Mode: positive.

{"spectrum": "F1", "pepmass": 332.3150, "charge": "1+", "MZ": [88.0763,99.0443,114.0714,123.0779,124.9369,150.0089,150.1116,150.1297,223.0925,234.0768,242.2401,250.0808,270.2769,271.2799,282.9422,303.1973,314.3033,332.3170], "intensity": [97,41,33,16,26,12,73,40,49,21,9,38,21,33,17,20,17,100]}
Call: Fragments: 150.1116 C6H16NO3+, 88.0763 C4H10NO+. Tentative composition C19H42NO3+. tR 17.0 min.

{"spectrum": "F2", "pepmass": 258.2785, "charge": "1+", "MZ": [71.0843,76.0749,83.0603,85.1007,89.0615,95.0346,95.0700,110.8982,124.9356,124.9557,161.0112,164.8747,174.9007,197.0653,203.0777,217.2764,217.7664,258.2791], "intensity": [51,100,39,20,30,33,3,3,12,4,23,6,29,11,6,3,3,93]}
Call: Tentative composition C16H36NO+. tR 17.0 min.

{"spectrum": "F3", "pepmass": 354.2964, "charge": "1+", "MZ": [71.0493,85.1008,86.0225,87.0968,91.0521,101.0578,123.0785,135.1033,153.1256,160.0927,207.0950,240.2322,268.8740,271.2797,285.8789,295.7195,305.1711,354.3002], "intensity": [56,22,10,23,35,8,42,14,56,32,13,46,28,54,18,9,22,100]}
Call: Not annotated. tR 17.0 min.

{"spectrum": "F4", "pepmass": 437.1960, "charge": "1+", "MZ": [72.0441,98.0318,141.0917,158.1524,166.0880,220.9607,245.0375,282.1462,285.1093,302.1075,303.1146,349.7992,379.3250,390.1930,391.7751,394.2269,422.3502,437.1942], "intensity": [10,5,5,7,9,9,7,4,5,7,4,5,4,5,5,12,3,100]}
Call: Unknown. tR 17.2 min.

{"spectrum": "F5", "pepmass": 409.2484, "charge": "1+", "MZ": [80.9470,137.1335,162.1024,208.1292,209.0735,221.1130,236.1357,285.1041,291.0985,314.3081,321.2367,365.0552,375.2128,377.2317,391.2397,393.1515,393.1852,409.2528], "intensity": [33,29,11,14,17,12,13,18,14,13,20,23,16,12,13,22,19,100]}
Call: Losses from the precursor: H2O to 391.2397. tR 17.2 min.

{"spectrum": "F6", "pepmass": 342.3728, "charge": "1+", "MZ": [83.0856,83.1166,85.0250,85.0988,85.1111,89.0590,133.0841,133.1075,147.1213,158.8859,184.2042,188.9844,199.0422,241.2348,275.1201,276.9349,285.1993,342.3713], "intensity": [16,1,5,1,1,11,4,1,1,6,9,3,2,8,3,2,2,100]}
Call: Tentative composition C22H48NO+. A better scan would help confirm this. tR 17.2 min.

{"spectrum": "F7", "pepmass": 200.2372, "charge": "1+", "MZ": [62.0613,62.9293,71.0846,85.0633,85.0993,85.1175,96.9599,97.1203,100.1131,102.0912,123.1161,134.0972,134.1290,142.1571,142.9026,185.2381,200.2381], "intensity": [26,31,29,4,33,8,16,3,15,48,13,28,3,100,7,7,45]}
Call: Tentative composition C13H30N+. Much of the strong signal is not assigned to this ion. tR 17.2 min.

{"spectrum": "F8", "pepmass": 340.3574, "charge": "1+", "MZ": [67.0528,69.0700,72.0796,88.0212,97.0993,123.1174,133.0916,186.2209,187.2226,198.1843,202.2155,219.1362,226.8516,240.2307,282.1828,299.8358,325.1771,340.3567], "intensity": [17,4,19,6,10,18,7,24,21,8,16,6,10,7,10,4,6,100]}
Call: Fragment formulas: 202.2155 C12H28NO+, 186.2209 C12H28N+, 123.1174 C9H15+. Tentative composition C22H46NO+. tR 17.2 min.

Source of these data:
Sample origin: Homo sapiens
Mass spectrometer: 6540 Q-TOF LC/MS
Material: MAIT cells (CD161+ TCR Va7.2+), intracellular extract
Time: 16 h
Treatment: IL-12/IL-18 cytokines
Data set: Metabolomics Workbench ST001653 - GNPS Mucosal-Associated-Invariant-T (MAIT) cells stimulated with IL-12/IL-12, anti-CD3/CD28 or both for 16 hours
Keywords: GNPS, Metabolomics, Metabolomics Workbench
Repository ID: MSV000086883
